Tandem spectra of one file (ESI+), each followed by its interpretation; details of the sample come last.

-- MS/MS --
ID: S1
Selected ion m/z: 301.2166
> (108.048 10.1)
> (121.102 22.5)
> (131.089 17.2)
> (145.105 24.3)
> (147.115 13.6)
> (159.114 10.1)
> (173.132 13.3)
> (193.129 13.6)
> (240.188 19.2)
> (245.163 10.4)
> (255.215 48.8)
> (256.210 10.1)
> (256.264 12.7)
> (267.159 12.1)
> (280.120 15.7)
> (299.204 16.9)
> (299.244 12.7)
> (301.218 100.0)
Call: Ion formula probably C20H29O2+. Elutes at 377 s.

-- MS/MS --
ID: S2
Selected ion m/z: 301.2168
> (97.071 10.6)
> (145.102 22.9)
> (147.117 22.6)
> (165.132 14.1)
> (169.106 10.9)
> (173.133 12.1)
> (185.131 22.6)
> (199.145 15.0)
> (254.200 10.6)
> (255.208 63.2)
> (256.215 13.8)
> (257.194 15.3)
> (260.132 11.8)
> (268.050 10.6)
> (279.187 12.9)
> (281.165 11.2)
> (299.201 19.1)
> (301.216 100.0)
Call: The ion is C20H29O2+. Elutes at 378 s.

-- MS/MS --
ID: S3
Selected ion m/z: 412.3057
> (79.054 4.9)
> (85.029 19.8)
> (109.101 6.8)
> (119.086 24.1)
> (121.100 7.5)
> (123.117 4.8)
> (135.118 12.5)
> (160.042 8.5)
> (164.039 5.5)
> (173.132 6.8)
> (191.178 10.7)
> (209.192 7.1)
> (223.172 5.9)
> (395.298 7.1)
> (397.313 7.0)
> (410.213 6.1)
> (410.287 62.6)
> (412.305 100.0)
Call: Ion formula probably C23H42NO5+. (p = 0.60). Elutes at 379 s.
Peak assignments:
79.054 C6H7+
85.029 C4H5O2+
109.101 C8H13+
119.086 C9H11+
121.100 C9H13+
123.117 C9H15+
135.118 C10H15+
173.132 C13H17+
191.178 C14H23+
209.192 C14H25O+
412.305 C23H42NO5+ precursor

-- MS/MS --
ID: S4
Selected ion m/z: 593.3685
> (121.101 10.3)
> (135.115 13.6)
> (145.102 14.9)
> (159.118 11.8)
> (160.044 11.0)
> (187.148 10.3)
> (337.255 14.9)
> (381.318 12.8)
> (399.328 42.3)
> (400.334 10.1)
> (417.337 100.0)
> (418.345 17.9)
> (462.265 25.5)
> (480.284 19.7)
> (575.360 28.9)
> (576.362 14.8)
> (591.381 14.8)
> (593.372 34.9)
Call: Candidate ion formulas, none certain: C33H53O9+, score 0.71. Assuming C33H53O9+: assigned ions: 575.360 C33H51O8+, 417.337 C27H45O3+, 399.328 C27H43O2+, 381.318 C27H41O+, 187.148 C14H19+, 159.118 C12H15+, 145.102 C11H13+, 121.101 C9H13+. Losses from the precursor: H2O to 575.360, C6H8O6 to 417.337. Elutes at 379 s.

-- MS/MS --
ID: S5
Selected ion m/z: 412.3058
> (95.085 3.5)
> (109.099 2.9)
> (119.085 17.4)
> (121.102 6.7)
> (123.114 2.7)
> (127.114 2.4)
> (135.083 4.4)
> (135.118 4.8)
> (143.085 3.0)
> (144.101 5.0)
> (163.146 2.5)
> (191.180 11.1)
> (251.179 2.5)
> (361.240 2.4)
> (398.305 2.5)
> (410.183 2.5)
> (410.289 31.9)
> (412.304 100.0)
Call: Ion formula probably C23H42NO5+. (p = 0.75). Elutes at 380 s.
Peak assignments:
95.085 C7H11+
119.085 C9H11+
121.102 C9H13+
135.118 C10H15+
143.085 C11H11+
144.101 C7H14NO2+
163.146 C12H19+
191.180 C14H23+
412.304 C23H42NO5+ precursor

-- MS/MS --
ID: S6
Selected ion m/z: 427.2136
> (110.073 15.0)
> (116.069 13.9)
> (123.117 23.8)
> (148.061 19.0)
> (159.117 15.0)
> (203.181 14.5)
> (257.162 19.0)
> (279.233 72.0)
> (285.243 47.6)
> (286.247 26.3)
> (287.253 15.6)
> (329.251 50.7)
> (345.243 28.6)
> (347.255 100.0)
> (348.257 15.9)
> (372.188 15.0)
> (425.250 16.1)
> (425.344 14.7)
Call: Losses from the precursor: SO3 to 347.255. Low-mass fragments fit 159.117 C12H15+, 123.117 C9H15+, 116.069 C5H10NO2+. Elutes at 380 s.

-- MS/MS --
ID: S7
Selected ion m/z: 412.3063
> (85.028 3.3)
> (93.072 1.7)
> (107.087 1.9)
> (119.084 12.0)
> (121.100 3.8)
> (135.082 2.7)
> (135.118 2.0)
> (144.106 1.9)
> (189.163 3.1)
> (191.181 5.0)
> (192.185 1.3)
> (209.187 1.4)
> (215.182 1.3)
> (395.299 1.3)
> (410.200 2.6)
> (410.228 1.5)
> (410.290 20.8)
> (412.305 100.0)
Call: Ion formula probably C23H42NO5+. (p = 0.87). Elutes at 381 s.
Possible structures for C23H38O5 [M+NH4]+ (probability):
Gemeprost, CCCCC(C)(C)C(O)C=CC1C(O)CC(=O)C1CCCCC=CC(=O)OC (0.19)
CCC(C)C(=O)OC1CC(C)C2(C)CC(C)C(CCC3CC(O)CC(=O)O3)C12 (0.05)
something else (0.76)
Peak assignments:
85.028 C4H5O2+
119.084 C9H11+
121.100 C9H13+
135.118 C10H15+
189.163 C14H21+
191.181 C14H23+
412.305 C23H42NO5+ precursor

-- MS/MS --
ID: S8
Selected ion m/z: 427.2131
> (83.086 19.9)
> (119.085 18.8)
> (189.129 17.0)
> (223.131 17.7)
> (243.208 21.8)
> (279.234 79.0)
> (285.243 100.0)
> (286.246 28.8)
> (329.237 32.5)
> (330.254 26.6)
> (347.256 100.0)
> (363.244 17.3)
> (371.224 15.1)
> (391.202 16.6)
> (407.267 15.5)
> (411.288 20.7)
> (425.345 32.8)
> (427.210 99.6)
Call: Ion formula probably C20H36NaO6S+. A better scan would help confirm this. (p = 0.69). Elutes at 381 s.
Peak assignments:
83.086 C6H11+
119.085 C9H11+
279.234 C18H31O2+
285.243 C17H33O3+
347.256 C20H36NaO3+ (loss of SO3)
427.210 C20H36NaO6S+ precursor

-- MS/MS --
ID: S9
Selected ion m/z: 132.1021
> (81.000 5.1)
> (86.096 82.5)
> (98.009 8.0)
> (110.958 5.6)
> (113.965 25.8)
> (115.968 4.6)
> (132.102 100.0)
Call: [M+H]+ of C6H13NO2; a weak lead is Leucine, CC(C)CC(N)C(=O)O or something close to it. (p = 0.59). Elutes at 382 s.
Possible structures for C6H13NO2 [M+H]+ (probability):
Leucine, CC(C)CC(N)C(=O)O (0.59)
Isoleucine, CCC(C)C(N)C(=O)O (0.07)
something else (0.34)
Peak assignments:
86.096 C5H12N+ (loss of CH2O2)
132.102 C6H14NO2+ precursor

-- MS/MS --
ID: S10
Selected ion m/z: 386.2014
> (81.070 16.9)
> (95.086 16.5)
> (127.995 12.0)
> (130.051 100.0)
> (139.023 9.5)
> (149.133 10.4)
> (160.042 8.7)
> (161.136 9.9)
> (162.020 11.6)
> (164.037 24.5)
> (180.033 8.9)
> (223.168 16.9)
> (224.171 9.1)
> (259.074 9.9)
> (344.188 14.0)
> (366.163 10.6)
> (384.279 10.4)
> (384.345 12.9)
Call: Ion formula probably C19H32NO5S+. A better scan would help confirm this. (p = 0.83). Elutes at 382 s.
Peak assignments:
81.070 C6H9+
95.086 C7H11+
130.051 C5H8NO3+
149.133 C11H17+
160.042 C6H10NO2S+
161.136 C9H21S+
164.037 C5H10NO3S+
180.033 C5H10NO4S+
223.168 C14H23O2+
344.188 C17H30NO4S+ (loss of C2H2O)

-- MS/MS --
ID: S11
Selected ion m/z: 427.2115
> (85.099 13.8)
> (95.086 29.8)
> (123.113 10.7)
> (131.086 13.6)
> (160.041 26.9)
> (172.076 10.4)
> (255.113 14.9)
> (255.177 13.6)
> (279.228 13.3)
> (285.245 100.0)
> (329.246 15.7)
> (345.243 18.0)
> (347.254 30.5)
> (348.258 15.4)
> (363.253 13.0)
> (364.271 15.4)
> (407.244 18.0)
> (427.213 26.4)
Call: Ion formula probably C20H36NaO6S+. A better scan would help confirm this. Elutes at 382 s.

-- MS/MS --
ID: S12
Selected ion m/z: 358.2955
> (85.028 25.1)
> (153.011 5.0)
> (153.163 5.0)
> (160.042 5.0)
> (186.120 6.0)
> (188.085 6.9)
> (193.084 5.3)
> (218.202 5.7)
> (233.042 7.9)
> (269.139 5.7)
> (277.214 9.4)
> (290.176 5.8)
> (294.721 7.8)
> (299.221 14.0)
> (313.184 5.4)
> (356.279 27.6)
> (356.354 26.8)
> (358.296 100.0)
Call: Ion formula probably C20H40NO4+. A better scan would help confirm this. Elutes at 383 s.

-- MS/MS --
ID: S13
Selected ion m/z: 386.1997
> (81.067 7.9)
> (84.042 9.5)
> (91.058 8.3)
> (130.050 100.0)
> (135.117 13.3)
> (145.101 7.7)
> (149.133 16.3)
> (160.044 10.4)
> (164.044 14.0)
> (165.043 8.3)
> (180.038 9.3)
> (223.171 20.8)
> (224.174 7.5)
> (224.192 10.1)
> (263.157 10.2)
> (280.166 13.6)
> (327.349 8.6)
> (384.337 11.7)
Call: Ion formula probably C19H32NO5S+. A better scan would help confirm this. (p = 0.85). Elutes at 383 s.
Peak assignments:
91.058 C4H11S+
130.050 C5H8NO3+
135.117 C10H15+
145.101 C11H13+
149.133 C11H17+
223.171 C14H23O2+

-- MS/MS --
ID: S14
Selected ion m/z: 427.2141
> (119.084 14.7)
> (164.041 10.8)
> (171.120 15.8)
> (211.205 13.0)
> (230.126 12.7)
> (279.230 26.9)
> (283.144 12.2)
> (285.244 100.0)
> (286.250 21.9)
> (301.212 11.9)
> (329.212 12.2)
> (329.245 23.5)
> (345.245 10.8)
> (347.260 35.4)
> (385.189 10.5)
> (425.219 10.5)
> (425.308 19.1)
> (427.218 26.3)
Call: Ion formula probably C20H36NaO6S+. A better scan would help confirm this. (p = 0.68). Elutes at 383 s.
Peak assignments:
171.120 C10H19S+
211.205 C14H27O+
285.244 C17H33O3+
301.212 C18H30NaO2+
329.245 C20H34NaO2+ (loss of H2O4S)

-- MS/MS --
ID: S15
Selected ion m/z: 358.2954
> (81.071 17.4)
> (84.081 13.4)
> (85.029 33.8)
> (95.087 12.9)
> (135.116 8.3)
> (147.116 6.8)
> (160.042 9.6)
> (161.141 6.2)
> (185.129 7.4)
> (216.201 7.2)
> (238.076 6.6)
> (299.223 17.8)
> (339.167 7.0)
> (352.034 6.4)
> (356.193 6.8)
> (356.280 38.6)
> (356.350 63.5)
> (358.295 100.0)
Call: Ion formula probably C20H40NO4+. A better scan would help confirm this. Elutes at 384 s.

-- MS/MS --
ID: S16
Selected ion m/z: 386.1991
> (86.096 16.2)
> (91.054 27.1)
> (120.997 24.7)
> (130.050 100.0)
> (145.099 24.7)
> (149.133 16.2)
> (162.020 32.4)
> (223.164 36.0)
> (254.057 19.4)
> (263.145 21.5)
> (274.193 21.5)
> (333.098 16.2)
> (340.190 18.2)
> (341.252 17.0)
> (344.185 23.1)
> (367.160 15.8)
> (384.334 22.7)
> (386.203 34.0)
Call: Ion formula probably C19H32NO5S+. A better scan would help confirm this. (p = 0.86). Elutes at 385 s.
Peak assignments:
86.096 C5H12N+
91.054 C7H7+
130.050 C5H8NO3+
149.133 C11H17+
162.020 C5H8NO3S+
263.145 C16H23OS+
340.190 C18H30NO3S+ (loss of CH2O2)
344.185 C17H30NO4S+ (loss of C2H2O)
386.203 C19H32NO5S+ precursor

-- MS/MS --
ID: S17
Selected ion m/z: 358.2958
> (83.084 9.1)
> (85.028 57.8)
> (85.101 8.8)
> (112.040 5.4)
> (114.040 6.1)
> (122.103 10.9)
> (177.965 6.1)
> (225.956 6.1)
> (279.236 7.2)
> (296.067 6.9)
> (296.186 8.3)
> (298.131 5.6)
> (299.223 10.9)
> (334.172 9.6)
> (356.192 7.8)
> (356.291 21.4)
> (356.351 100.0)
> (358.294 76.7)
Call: Ion formula probably C20H40NO4+. A better scan would help confirm this. Elutes at 386 s.

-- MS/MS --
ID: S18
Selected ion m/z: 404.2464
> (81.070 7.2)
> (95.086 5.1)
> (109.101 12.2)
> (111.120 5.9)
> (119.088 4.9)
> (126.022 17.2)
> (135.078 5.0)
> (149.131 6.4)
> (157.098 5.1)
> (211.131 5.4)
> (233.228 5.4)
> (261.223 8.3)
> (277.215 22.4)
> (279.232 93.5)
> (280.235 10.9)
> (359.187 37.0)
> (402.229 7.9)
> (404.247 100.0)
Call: A weak lead: FA 18:2;O amide of taurine, C20H37NO5S, [M+H]+. (p = 0.82). Elutes at 387 s.
Peak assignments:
81.070 C6H9+
95.086 C7H11+
109.101 C8H13+
119.088 C6H15S+
126.022 C2H8NO3S+
149.131 C11H17+
211.131 C12H19O3+
233.228 C17H29+
277.215 C18H29O2+
279.232 C18H31O2+
359.187 C18H31O5S+ (loss of C2H7N)
404.247 C20H38NO5S+ precursor

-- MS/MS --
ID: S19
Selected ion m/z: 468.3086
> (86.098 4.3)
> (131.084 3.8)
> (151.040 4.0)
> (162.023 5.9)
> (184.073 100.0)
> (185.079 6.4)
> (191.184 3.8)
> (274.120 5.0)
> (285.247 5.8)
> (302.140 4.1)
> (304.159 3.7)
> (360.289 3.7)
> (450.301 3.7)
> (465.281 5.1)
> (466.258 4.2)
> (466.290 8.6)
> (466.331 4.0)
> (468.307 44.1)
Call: Ion formula probably C22H47NO7P+. Class: Glycerophospholipids. (p = 0.90). Elutes at 387 s.
Peak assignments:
86.098 C5H12N+
151.040 C8H7O3+
184.073 C5H15NO4P+
468.307 C22H47NO7P+ precursor

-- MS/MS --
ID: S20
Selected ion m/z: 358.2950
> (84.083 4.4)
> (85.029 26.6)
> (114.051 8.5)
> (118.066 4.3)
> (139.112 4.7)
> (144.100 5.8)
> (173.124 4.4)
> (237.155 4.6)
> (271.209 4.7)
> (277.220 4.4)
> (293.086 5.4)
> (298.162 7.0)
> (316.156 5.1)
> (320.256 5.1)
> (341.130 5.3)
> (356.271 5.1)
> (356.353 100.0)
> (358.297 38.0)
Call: Ion formula probably C20H40NO4+. A better scan would help confirm this. Some main peaks are unassigned, so the spectrum may be mixed. Elutes at 387 s.

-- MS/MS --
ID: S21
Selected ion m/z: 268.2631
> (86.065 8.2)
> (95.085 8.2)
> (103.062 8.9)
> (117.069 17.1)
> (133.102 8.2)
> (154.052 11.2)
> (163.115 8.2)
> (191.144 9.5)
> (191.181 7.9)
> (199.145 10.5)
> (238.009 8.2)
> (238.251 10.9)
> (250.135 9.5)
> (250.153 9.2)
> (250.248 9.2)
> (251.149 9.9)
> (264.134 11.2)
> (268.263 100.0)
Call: Ion formula probably C17H34NO+. Elutes at 387 s.

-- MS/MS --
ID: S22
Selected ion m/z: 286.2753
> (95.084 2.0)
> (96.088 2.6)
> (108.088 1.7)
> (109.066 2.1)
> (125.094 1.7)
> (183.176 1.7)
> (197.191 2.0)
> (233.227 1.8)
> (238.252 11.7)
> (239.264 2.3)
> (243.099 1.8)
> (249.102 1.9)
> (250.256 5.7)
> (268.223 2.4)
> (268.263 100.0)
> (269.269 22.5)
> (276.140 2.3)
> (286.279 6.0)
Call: [M+H]+ of C17H35NO2; a weak lead is 1-aminoheptadec-3-ene-1,2-diol, CCCCCCCCCCCCCC=CC(O)C(N)O or something close to it. (p = 0.51). Elutes at 388 s.
Peak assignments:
238.252 C16H32N+ (loss of CH4O2)
268.263 C17H34NO+ (loss of H2O)

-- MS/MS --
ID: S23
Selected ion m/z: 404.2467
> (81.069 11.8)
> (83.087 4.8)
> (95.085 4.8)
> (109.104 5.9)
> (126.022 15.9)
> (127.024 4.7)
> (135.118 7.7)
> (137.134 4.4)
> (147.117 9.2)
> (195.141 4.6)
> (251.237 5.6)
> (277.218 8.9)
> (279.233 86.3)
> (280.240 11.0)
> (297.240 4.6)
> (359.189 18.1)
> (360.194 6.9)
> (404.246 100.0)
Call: A weak lead: FA 18:2;O amide of taurine, C20H37NO5S, [M+H]+. (p = 0.82). Elutes at 388 s.
Peak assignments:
81.069 C6H9+
83.087 C6H11+
95.085 C7H11+
126.022 C2H8NO3S+
135.118 C10H15+
147.117 C11H15+
251.237 C17H31O+
279.233 C18H31O2+
297.240 C18H33O3+
359.189 C18H31O5S+ (loss of C2H7N)
404.246 C20H38NO5S+ precursor

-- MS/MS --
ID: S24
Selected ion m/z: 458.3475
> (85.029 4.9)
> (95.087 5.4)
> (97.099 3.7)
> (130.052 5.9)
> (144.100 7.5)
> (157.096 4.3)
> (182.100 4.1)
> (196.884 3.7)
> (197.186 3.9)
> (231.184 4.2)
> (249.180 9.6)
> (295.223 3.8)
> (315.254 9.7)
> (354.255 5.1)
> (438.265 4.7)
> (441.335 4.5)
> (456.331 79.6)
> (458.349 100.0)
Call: Ion formula probably C25H48NO6+. A better scan would help confirm this. Elutes at 388 s.

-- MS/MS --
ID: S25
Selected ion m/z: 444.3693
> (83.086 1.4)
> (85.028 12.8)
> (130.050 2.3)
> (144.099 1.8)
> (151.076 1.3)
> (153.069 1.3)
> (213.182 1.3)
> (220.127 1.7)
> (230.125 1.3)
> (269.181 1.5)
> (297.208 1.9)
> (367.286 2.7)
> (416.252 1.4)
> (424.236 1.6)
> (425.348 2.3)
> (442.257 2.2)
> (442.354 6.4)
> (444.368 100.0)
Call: Ion formula probably C25H50NO5+. (p = 0.58). Elutes at 389 s.
Peak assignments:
83.086 C6H11+
85.028 C4H5O2+
130.050 C5H8NO3+
151.076 C9H11O2+
153.069 C12H9+
213.182 C13H25O2+
367.286 C22H39O4+ (loss of C3H11NO)
444.368 C25H50NO5+ precursor

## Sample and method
Organism: Mus musculus
MS platform: maXis
Preparation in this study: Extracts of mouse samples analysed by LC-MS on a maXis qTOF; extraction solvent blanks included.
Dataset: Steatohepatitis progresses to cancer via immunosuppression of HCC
